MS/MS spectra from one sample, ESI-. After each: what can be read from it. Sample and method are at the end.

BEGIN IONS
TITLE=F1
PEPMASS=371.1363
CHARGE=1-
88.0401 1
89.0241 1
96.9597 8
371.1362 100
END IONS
Best ion formula, uncertain: C14H27O9S-. It comes off at 4.7 min. Energy setting: 30.
Peak assignments: 371.1362 C14H27O9S- (precursor); 96.9597 HO4S-; 89.0241 C3H5O3-
Candidates for C14H28O9S [M-H]-, with the chance of each: 5% CCCC(CCC)COC1OC(COS(=O)(=O)O)C(O)C(O)C1O; 4% CCCC(CCC)COC1OC(CO)C(O)C(OS(=O)(=O)O)C1O; 4% CCCCCCCCOC1OC(COS(=O)(=O)O)C(O)C(O)C1O; 87% not listed

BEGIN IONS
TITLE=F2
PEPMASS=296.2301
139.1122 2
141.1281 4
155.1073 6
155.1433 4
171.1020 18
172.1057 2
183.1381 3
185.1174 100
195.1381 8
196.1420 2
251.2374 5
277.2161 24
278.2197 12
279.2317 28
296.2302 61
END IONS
Tentatively the lipid FA 18:2;O (C18H32O3, [M-H]-). What was isolated is the M+1 isotope of that ion. It comes off at 4.8 min. Energy setting: 30.

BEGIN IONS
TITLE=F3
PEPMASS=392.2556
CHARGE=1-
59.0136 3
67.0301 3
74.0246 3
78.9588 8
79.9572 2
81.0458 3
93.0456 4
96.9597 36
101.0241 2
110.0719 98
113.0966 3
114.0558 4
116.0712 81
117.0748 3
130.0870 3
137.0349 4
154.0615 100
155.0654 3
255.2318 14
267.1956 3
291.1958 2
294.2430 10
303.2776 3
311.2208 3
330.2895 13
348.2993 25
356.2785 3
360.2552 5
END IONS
By mass alone: 154.0615 C6H8N3O2-, 116.0712 C5H10NO2-, 110.0719 C5H8N3-. Formula: undetermined. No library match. It comes off at 4.8 min. Energy setting: 30.

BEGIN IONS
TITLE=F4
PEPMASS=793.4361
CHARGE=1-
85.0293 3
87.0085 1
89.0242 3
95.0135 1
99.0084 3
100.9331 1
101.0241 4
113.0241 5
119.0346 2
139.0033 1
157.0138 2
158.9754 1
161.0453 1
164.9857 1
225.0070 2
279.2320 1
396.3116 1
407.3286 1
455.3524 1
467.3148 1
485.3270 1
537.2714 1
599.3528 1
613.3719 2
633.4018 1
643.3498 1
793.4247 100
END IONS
Likely CC1(C)CCC2(C(=O)O)CCC3(C)C(=CCC4C5(C)CCC(OC6OC(C(=O)O)C(O)C(OC7OC(CO)C(O)C(O)C7O)C6O)C(C)(C)C5CCC43C)C2C1 or a close isomer (C42H66O14, [M-H]-). It comes off at 4.8 min. Energy setting: 30.
Peak assignments: 613.3719 C36H53O8- (C6H12O6 lost); 467.3148 C30H43O4-; 455.3524 C30H47O3-; 279.2320 C18H31O2-; 161.0453 C6H9O5-; 157.0138 C6H5O5-; 119.0346 C4H7O4-; 113.0241 C5H5O3-; 101.0241 C4H5O3-; 99.0084 C4H3O3-; 95.0135 C5H3O2-; 89.0242 C3H5O3-; 87.0085 C3H3O3-; 85.0293 C4H5O2-

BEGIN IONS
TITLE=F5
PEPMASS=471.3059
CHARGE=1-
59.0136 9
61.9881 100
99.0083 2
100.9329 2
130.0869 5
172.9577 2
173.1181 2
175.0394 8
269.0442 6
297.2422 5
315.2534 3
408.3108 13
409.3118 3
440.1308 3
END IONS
Best ion formula, uncertain: C24H43N2O7-. Another ion of the same compound would help confirm this. It comes off at 4.8 min. Energy setting: 30.
Peak assignments: 297.2422 C18H33O3- (C6H10N2O4 lost); 175.0394 C10H7O3-; 130.0869 C6H12NO2-; 59.0136 C2H3O2-

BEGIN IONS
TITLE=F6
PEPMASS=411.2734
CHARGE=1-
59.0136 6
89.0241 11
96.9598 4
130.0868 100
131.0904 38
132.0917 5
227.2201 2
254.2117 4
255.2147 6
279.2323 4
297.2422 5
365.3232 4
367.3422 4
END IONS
Best ion formula, uncertain: C23H39O6-. It comes off at 4.9 min. Energy setting: 30.

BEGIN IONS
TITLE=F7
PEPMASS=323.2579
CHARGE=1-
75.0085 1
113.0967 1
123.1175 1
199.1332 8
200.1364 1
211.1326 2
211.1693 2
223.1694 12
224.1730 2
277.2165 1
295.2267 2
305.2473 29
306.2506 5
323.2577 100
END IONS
Tentatively the lipid FA 20:2;O (C20H36O3, [M-H]-). It comes off at 4.8 min. Energy setting: 30.
Peak assignments: 323.2577 C20H35O3- (precursor); 305.2473 C20H33O2- (H2O lost); 295.2267 C18H31O3- (C2H4 lost); 223.1694 C14H23O2- (C6H12O lost); 211.1693 C13H23O2- (C7H12O lost); 211.1326 C12H19O3- (C8H16 lost); 199.1332 C11H19O3- (C9H16 lost)

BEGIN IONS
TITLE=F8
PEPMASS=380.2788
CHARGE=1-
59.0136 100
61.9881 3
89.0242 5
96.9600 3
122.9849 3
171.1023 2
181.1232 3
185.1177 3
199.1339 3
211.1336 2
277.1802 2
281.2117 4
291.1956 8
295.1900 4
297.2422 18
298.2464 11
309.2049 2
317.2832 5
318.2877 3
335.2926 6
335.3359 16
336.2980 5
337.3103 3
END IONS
Best ion formula, uncertain: C22H38NO4-. It comes off at 4.8 min. Energy setting: 30.
Peak assignments: 297.2422 C18H33O3- (C4H5NO lost); 295.1900 C17H27O4- (C5H11N lost); 291.1956 C18H27O3- (C4H11NO lost); 281.2117 C17H29O3- (C5H9NO lost); 89.0242 C3H5O3-; 59.0136 C2H3O2-

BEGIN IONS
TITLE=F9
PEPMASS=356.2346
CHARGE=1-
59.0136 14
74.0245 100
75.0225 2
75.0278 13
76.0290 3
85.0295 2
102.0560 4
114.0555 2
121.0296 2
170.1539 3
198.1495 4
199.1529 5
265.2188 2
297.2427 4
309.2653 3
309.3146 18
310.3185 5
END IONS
By mass alone: 74.0245 C2H4NO2-, 59.0136 C2H3O2-. Ranked ion formulas (unconfirmed): C20H35ClNO2-, score 0.36. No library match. It comes off at 4.8 min. Energy setting: 30.

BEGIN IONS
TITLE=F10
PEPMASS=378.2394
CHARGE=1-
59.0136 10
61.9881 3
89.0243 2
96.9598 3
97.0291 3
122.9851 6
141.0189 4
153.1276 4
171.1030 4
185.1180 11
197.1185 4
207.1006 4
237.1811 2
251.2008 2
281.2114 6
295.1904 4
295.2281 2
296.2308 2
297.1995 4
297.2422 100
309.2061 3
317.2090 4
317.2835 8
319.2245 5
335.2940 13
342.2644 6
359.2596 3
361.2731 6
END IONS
Ranked ion formulas (unconfirmed): C18H37NO5P-, score 0.60; C19H37ClNO4-, score 0.17. The first would be C18H38NO5P as [M-H]-. If C18H37NO5P-: main product ions: 122.9851 C2H4O4P-, 59.0136 C2H3O2-. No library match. It comes off at 4.7 min. Energy setting: 30.

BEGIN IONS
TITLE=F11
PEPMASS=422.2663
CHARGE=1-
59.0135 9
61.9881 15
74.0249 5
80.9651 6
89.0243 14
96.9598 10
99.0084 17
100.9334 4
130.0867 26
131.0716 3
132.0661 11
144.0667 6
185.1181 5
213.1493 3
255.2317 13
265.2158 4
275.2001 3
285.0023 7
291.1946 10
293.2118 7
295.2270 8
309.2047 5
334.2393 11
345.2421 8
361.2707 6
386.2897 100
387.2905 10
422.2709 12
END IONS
Precursor loses HCl to 386.2897. By mass alone: 132.0661 C5H10NO3-, 130.0867 C6H12NO2-, 99.0084 C4H3O3-, 89.0243 C3H5O3-, 59.0135 C2H3O2-. Ranked ion formulas (unconfirmed): C21H41ClNO5-, score 0.12. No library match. It comes off at 4.8 min. Energy setting: 30.

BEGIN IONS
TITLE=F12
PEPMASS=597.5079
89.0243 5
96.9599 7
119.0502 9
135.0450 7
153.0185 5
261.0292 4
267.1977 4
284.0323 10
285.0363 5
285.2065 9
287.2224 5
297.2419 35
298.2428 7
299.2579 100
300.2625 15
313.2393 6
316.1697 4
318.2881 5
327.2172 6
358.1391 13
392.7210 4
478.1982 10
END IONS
Ranked ion formulas (unconfirmed): C36H69O6-, score 0.86. The first would be C34H66O4 as [M+CH3COO]-. If C36H69O6-: fragments: 327.2172 C18H31O5-, 299.2579 C18H35O3-, 297.2419 C18H33O3-, 287.2224 C16H31O4-, 285.2065 C16H29O4-, 153.0185 C7H5O4-, 135.0450 C8H7O2-, 119.0502 C8H7O-, 89.0243 C3H5O3-. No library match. It comes off at 4.9 min. Energy setting: 30.

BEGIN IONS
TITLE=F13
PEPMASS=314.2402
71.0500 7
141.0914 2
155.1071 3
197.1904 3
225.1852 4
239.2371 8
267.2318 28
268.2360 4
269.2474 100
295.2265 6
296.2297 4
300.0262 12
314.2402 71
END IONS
Ion formula C18H33O4-; adduct and structure open. What was isolated is the M+1 isotope of that ion. It comes off at 4.7 min. Energy setting: 30.

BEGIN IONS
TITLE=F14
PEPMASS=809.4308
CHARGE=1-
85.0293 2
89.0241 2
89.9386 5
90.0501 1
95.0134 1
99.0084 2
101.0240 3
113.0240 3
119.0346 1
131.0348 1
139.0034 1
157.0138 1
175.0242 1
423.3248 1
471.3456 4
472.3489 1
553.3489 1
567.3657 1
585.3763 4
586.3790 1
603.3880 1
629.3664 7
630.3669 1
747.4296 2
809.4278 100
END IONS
Likely Spinasaponin B, CC1(C)CCC2(C(=O)O)CCC3(C)C(=CCC4C5(C)CCC(OC6OC(C(=O)O)C(O)C(OC7OC(CO)C(O)C(O)C7O)C6O)C(C)(CO)C5CCC43C)C2C1 or a close isomer (C42H66O15, [M-H]-). It comes off at 4.8 min. Energy setting: 30.
Peak assignments: 809.4278 C42H65O15- (precursor); 747.4296 C41H63O12- (CH2O3 lost); 629.3664 C36H53O9- (C6H12O6 lost); 603.3880 C35H55O8-; 585.3763 C35H53O7-; 567.3657 C35H51O6-; 471.3456 C30H47O4-; 423.3248 C29H43O2-; 175.0242 C6H7O6-; 157.0138 C6H5O5-; 131.0348 C5H7O4-; 119.0346 C4H7O4-; 113.0240 C5H5O3-; 101.0240 C4H5O3-; 99.0084 C4H3O3-; 95.0134 C5H3O2-; 89.0241 C3H5O3-; 85.0293 C4H5O2-

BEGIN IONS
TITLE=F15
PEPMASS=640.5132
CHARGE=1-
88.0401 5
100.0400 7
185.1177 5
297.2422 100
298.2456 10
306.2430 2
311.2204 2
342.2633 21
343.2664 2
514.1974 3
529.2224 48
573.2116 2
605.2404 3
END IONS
Best ion formula, uncertain: C37H70NO7-. It comes off at 4.7 min. Energy setting: 30.
Peak assignments: 342.2633 C19H36NO4-; 297.2422 C18H33O3-; 185.1177 C10H17O3-; 100.0400 C4H6NO2-; 88.0401 C3H6NO2-

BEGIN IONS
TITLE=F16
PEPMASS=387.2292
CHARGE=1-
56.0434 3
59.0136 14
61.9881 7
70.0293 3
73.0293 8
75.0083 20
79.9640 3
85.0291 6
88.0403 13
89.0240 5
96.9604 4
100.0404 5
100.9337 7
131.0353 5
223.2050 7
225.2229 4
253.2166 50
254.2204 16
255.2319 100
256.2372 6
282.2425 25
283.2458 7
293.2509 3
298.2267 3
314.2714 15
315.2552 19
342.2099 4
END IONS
By mass alone: 88.0403 C3H6NO2-, 85.0291 C4H5O2-, 75.0083 C2H3O3-, 73.0293 C3H5O2-, 59.0136 C2H3O2-. Ranked ion formulas (unconfirmed): C20H36O5P-, score 0.16. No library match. It comes off at 4.9 min. Energy setting: 30.

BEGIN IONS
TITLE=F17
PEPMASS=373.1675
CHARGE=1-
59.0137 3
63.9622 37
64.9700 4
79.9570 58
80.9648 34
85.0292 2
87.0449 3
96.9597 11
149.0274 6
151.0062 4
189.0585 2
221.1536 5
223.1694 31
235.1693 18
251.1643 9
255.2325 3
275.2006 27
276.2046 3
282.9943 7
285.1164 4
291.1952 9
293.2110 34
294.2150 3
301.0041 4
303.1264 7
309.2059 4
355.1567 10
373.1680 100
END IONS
Likely formula C18H30O6S ([M-H]-, ion C18H29O6S-). A better scan would help confirm this. It comes off at 4.8 min. Energy setting: 30.
Peak assignments: 373.1680 C18H29O6S- (precursor); 355.1567 C18H27O5S- (H2O lost); 309.2059 C18H29O4- (O2S lost); 303.1264 C14H23O5S- (C4H6O lost); 293.2110 C18H29O3- (SO3 lost); 291.1952 C18H27O3- (H2O3S lost); 285.1164 C14H21O4S- (C4H8O2 lost); 275.2006 C18H27O2- (H2O4S lost); 251.1643 C15H23O3- (C3H6O3S lost); 235.1693 C15H23O2- (C3H6O4S lost); 223.1694 C14H23O2- (C4H6O4S lost); 221.1536 C14H21O2- (C4H8O4S lost); 189.0585 C8H13O3S- (C10H16O3 lost); 151.0062 C4H7O4S-; 149.0274 C5H9O3S-; 96.9597 HO4S-; 87.0449 C4H7O2-; 80.9648 HO3S-; 64.9700 HO2S-; 59.0137 C2H3O2-

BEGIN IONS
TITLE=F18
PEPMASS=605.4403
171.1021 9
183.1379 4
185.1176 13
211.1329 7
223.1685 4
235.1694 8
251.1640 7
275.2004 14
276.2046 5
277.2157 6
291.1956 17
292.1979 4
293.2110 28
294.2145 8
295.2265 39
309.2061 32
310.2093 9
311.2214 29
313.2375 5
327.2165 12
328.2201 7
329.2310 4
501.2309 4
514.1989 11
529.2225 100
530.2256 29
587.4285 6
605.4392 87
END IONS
Best ion formula, uncertain: C36H61O7-. It comes off at 4.8 min. Energy setting: 30.
Peak assignments: 605.4392 C36H61O7- (precursor); 587.4285 C36H59O6- (H2O lost); 329.2310 C18H33O5-; 327.2165 C18H31O5-; 313.2375 C18H33O4-; 311.2214 C18H31O4-; 309.2061 C18H29O4-; 295.2265 C18H31O3-; 293.2110 C18H29O3-; 291.1956 C18H27O3-; 277.2157 C18H29O2-; 275.2004 C18H27O2-; 251.1640 C15H23O3-; 235.1694 C15H23O2-; 223.1685 C14H23O2-; 211.1329 C12H19O3-; 185.1176 C10H17O3-; 183.1379 C11H19O2-; 171.1021 C9H15O3-

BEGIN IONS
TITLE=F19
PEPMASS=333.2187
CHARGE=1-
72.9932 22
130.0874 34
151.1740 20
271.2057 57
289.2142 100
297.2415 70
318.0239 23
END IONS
Best ion formula, uncertain: C18H34ClO3-. It comes off at 4.8 min. Energy setting: 30.

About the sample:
Source: Medicago sativa (alfalfa silage)
Instrument: Thermo Orbitrap Exploris 120
Method: negative mode
Material: alfalfa silage
Treatment: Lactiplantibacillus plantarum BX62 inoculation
This injection: factor: BX62 inoculation; chromatography: Reversed phase; Phenomenex Kinetex HILIC (50 x 2.1 mm, 2.6 μm); sample source: BX62 Silage
Study: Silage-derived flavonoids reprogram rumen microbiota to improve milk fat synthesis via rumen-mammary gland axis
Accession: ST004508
